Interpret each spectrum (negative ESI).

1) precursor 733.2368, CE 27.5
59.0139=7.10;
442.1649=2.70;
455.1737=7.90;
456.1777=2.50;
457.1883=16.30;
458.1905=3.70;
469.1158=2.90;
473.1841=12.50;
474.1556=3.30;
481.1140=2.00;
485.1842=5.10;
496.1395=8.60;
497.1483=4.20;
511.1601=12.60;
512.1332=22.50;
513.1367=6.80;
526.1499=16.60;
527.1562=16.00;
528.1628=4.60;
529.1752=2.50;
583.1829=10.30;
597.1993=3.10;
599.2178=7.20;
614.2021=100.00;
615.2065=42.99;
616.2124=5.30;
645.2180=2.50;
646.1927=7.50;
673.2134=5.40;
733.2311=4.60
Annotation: Ranked ion formulas (unconfirmed): C36H37N4O13- 0.13. Small ions: 59.0139 C2H3O2-.

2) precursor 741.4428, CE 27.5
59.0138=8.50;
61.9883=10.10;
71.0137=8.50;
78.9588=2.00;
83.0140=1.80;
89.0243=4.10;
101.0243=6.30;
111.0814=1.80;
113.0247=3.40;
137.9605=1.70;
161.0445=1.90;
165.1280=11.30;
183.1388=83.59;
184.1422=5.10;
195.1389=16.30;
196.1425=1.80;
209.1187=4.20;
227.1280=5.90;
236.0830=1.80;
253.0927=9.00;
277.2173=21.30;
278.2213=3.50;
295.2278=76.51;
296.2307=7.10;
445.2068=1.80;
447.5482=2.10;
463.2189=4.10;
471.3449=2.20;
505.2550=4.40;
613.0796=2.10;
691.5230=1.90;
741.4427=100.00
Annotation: Small ions: 101.0243 C4H5O3-, 71.0137 C3H3O2-, 59.0138 C2H3O2-.

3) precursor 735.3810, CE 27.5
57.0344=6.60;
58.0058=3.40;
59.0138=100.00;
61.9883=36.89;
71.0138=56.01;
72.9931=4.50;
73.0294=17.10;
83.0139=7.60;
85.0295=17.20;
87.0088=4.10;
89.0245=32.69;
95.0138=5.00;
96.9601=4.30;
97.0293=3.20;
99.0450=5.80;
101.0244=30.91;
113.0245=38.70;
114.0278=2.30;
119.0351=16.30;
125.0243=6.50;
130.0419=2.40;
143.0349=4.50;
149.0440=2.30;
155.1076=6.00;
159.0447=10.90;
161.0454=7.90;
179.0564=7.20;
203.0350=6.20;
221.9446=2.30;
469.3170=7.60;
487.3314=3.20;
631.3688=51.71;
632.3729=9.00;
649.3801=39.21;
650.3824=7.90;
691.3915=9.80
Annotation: Mass differences fit C3H2O3 to 649.3801. Small ions: 155.1076 C9H15O2-, 125.0243 C6H5O3-, 119.0351 C4H7O4-, 113.0245 C5H5O3-, 101.0244 C4H5O3-, 99.0450 C5H7O2-, 89.0245 C3H5O3-, 85.0295 C4H5O2-, 83.0139 C4H3O2-, 73.0294 C3H5O2-, 71.0138 C3H3O2-, 59.0138 C2H3O2-, 57.0344 C3H5O-.

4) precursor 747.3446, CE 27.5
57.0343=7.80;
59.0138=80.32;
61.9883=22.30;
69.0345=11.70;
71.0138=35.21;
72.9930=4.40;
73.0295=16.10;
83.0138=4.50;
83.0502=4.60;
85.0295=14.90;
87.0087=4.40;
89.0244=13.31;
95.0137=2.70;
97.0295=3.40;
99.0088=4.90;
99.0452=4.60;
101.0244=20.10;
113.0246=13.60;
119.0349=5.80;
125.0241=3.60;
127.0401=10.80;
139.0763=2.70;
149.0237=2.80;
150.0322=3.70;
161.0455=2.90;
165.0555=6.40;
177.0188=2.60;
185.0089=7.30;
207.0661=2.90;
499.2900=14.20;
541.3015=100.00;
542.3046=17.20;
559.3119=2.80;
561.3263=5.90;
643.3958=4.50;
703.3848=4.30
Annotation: Small ions: 127.0401 C6H7O3-, 113.0246 C5H5O3-, 101.0244 C4H5O3-, 89.0244 C3H5O3-, 85.0295 C4H5O2-, 73.0295 C3H5O2-, 71.0138 C3H3O2-, 69.0345 C4H5O-, 59.0138 C2H3O2-, 57.0343 C3H5O-.

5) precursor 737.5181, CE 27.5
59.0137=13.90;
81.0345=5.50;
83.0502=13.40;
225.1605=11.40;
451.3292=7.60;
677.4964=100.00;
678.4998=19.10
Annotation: Mass differences fit C2H4O2 to 677.4964. Small ions: 83.0502 C5H7O-, 81.0345 C5H5O-, 59.0137 C2H3O2-.

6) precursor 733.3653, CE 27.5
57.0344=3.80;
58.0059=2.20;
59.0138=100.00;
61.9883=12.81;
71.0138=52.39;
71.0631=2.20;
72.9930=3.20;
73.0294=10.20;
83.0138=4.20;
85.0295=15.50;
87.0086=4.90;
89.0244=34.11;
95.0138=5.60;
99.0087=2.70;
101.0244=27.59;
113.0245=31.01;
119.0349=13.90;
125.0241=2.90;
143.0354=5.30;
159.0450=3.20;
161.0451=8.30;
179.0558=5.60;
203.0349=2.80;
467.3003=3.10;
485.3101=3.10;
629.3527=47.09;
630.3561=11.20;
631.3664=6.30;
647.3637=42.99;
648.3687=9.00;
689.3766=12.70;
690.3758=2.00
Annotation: Best ion formula, uncertain: C35H57O16-.
Peak formulas, by exact mass: m/z 59.0138 C2H3O2-; m/z 71.0138 C3H3O2-; m/z 73.0294 C3H5O2-; m/z 83.0138 C4H3O2-; m/z 85.0295 C4H5O2-; m/z 87.0086 C3H3O3-; m/z 89.0244 C3H5O3-; m/z 95.0138 C5H3O2-; m/z 101.0244 C4H5O3-; m/z 113.0245 C5H5O3-; m/z 119.0349 C4H7O4-; m/z 143.0354 C6H7O4-; m/z 161.0451 C6H9O5-; m/z 179.0558 C6H11O6-; m/z 689.3766 C34H57O14- (loss of CO2)

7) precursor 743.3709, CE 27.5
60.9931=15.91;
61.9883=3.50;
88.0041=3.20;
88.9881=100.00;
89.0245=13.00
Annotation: Ranked ion formulas (unconfirmed): C46H51N2O7- 0.39. Small ions: 89.0245 C3H5O3-.

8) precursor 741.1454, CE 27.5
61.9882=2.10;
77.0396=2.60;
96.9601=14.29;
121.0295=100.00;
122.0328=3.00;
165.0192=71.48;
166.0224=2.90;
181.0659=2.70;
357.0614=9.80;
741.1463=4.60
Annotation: [M-H]- of C38H30O16; best candidate, uncertain: O=C(O)c1ccc(C(=O)OCCOC(=O)c2ccc(C(=O)OCCOC(=O)c3ccc(C(=O)OCCOC(=O)c4ccc(C(=O)O)cc4)cc3)cc2)cc1.
Peak formulas, by exact mass: m/z 121.0295 C7H5O2-; m/z 165.0192 C8H5O4-; m/z 357.0614 C18H13O8-; m/z 741.1463 C38H29O16- (precursor)
Possible structures for C38H30O16 [M-H]- (probability): O=C(O)c1ccc(C(=O)OCCOC(=O)c2ccc(C(=O)OCCOC(=O)c3ccc(C(=O)OCCOC(=O)c4ccc(C(=O)O)cc4)cc3)cc2)cc1 (56%); O=C(O)c1cccc(C(=O)OCCOC(=O)c2cccc(C(=O)OCCOC(=O)c3cccc(C(=O)OCCOC(=O)c4cccc(C(=O)O)c4)c3)c2)c1 (in silico) (3%); something else (41%)

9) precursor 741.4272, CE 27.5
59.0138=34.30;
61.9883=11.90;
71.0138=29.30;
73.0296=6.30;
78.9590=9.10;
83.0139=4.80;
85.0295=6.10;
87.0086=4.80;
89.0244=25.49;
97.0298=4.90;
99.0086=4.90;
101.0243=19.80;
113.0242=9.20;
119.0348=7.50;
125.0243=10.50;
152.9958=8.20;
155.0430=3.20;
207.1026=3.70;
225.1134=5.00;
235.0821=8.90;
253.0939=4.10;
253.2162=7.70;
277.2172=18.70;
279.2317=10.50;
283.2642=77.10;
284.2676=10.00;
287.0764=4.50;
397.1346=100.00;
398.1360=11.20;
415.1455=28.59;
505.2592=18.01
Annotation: Small ions: 125.0243 C6H5O3-, 113.0242 C5H5O3-, 101.0243 C4H5O3-, 89.0244 C3H5O3-, 85.0295 C4H5O2-, 73.0296 C3H5O2-, 71.0138 C3H3O2-, 59.0138 C2H3O2-.

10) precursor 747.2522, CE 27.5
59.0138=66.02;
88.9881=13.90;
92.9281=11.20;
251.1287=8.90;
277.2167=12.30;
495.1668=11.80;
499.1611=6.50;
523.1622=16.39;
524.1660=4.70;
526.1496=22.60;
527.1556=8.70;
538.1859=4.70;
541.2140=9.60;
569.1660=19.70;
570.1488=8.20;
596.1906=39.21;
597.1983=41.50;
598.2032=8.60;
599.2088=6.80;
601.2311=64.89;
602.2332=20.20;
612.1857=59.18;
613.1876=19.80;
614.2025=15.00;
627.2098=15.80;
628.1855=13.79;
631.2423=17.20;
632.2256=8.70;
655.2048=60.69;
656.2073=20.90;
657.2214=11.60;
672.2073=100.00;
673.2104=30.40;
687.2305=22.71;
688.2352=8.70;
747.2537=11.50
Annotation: Mass differences fit C2H4O2 to 687.2305. Small ions: 59.0138 C2H3O2-.

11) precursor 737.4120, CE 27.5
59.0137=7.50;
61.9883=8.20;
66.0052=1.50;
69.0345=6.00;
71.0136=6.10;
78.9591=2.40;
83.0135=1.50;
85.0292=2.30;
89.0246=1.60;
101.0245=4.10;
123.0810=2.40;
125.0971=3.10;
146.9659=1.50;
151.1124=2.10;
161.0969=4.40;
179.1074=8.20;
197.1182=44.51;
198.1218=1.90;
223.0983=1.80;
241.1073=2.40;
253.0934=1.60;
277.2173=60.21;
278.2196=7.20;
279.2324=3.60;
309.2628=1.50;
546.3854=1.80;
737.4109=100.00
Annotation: Best ion formula, uncertain: C39H61O13-.
Peak formulas, by exact mass: m/z 59.0137 C2H3O2-; m/z 69.0345 C4H5O-; m/z 71.0136 C3H3O2-; m/z 101.0245 C4H5O3-; m/z 125.0971 C8H13O-; m/z 161.0969 C11H13O-; m/z 179.1074 C11H15O2-; m/z 197.1182 C11H17O3-; m/z 277.2173 C18H29O2-; m/z 737.4109 C39H61O13- (precursor)

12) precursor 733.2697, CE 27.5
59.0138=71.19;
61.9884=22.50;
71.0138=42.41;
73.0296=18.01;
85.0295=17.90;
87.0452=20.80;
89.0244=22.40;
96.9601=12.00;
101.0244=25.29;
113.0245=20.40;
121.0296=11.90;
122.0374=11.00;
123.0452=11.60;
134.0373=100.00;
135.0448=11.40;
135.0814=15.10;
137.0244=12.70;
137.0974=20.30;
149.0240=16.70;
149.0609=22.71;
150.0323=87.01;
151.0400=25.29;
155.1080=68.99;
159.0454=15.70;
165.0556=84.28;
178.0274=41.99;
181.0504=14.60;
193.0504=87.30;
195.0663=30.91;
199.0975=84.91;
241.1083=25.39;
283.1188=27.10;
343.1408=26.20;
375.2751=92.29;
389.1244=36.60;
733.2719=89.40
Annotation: Ranked ion formulas (unconfirmed): C36H45O16- 0.35. Small ions: 155.1080 C9H15O2-, 151.0400 C8H7O3-, 137.0974 C9H13O-, 135.0814 C9H11O-, 123.0452 C7H7O2-, 113.0245 C5H5O3-, 101.0244 C4H5O3-, 89.0244 C3H5O3-, 87.0452 C4H7O2-, 85.0295 C4H5O2-, 73.0296 C3H5O2-, 71.0138 C3H3O2-, 59.0138 C2H3O2-.

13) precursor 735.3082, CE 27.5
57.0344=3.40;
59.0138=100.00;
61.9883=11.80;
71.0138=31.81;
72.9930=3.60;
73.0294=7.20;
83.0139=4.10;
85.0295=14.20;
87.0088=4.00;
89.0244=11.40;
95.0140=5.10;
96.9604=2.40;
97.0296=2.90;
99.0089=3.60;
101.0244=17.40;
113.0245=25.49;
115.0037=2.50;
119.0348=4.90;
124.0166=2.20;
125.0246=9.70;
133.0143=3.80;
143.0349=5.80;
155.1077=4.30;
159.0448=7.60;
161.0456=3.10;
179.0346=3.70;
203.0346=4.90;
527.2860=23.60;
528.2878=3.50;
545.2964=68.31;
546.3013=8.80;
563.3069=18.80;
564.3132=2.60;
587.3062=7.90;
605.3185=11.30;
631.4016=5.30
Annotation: Best ion formula, uncertain: C33H51O18-.
Peak formulas, by exact mass: m/z 59.0138 C2H3O2-; m/z 71.0138 C3H3O2-; m/z 73.0294 C3H5O2-; m/z 83.0139 C4H3O2-; m/z 85.0295 C4H5O2-; m/z 87.0088 C3H3O3-; m/z 89.0244 C3H5O3-; m/z 95.0140 C5H3O2-; m/z 101.0244 C4H5O3-; m/z 113.0245 C5H5O3-; m/z 119.0348 C4H7O4-; m/z 125.0246 C6H5O3-; m/z 143.0349 C6H7O4-; m/z 155.1077 C9H15O2-; m/z 159.0448 C10H7O2-; m/z 203.0346 C11H7O4-; m/z 527.2860 C27H43O10-; m/z 545.2964 C27H45O11-; m/z 563.3069 C27H47O12-; m/z 605.3185 C29H49O13-

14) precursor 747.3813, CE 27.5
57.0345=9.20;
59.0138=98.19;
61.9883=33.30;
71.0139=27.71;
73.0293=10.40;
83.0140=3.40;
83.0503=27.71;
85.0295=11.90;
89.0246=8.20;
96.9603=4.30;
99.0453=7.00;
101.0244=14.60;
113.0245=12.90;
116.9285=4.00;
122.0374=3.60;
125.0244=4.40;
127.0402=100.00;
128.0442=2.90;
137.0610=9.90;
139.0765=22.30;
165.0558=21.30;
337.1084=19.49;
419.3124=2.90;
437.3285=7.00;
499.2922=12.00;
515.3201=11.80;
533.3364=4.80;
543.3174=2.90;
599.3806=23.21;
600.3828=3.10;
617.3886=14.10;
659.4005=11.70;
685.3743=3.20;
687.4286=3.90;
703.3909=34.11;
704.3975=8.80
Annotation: Best ion formula, uncertain: C36H59O16-.
Peak formulas, by exact mass: m/z 57.0345 C3H5O-; m/z 59.0138 C2H3O2-; m/z 71.0139 C3H3O2-; m/z 73.0293 C3H5O2-; m/z 83.0503 C5H7O-; m/z 85.0295 C4H5O2-; m/z 89.0246 C3H5O3-; m/z 99.0453 C5H7O2-; m/z 101.0244 C4H5O3-; m/z 113.0245 C5H5O3-; m/z 125.0244 C6H5O3-; m/z 127.0402 C6H7O3-; m/z 137.0610 C8H9O2-; m/z 139.0765 C8H11O2-; m/z 165.0558 C9H9O3-; m/z 337.1084 C20H17O5-; m/z 437.3285 C26H45O5-; m/z 499.2922 C26H43O9-; m/z 599.3806 C32H55O10-; m/z 659.4005 C34H59O12- (loss of C2O4); m/z 703.3909 C35H59O14- (loss of CO2)

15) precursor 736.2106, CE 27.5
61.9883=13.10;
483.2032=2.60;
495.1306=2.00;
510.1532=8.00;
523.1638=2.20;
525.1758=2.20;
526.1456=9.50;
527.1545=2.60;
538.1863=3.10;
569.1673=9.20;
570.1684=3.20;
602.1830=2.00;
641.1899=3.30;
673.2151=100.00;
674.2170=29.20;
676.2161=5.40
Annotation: No confident match or formula.

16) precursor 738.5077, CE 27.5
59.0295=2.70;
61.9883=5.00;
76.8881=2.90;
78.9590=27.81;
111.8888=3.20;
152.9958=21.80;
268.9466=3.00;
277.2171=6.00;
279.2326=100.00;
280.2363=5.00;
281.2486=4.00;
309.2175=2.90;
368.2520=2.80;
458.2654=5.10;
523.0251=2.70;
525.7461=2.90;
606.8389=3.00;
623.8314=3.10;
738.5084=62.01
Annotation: Likely formula C41H74NO8P ([M-H]-, ion C41H73NO8P-).
Peak formulas, by exact mass: m/z 78.9590 O3P-; m/z 152.9958 C3H6O5P-; m/z 277.2171 C18H29O2-; m/z 279.2326 C18H31O2-; m/z 281.2486 C18H33O2-; m/z 738.5084 C41H73NO8P- (precursor)
Possible structures for C41H74NO8P [M-H]- (probability): LNAPE 18:2/N-18:2, CCCCCC=CCC=CCCCCCCCC(=O)NCCOP(=O)(O)OCC(O)COC(=O)CCCCCCCC=CCC=CCCCCC (30%); something else (70%)

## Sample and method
Study organism: Ficus carica
Mass spectrometer: Q Exactive
Study: Reference metabolome of Ficus carica, several tissues, redundant spectra removed
